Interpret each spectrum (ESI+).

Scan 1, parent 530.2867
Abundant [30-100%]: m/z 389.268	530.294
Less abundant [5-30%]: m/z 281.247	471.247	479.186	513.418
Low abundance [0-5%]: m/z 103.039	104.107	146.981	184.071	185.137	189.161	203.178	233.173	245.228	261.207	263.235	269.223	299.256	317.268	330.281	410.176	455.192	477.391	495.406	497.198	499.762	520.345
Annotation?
Neutral losses: C2H8NO4P to 389.268. Small ions: 104.107 C5H14NO+, 103.039 C4H7O3+. RT 1.4 min.

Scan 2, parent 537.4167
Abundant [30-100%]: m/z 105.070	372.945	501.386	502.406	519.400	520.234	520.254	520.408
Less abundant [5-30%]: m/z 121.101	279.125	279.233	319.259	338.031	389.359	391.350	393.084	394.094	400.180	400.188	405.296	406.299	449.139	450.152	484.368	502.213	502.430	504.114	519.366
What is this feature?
Best ion formula, uncertain: C32H57O6+. RT 1.2 min.

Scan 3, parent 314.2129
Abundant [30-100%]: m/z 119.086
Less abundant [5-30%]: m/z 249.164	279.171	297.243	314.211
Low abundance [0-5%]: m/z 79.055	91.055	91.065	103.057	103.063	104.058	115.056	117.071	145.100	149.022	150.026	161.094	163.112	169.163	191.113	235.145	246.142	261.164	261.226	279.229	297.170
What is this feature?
C20H28NO2+; most likely C20H24O2 as [M+NH4]+. No structure assigned. Confidence 0.78. RT 1.3 min.
Assigned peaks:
- 314.211: C20H28NO2+ precursor
- 261.164: C20H21+
- 249.164: C19H21+
- 119.086: C9H11+

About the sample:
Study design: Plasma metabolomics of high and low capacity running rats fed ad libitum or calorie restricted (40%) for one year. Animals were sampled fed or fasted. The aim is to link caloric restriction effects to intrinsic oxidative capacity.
This injection: run type: pooled QC; method: reversed phase LC-QTOF
Title: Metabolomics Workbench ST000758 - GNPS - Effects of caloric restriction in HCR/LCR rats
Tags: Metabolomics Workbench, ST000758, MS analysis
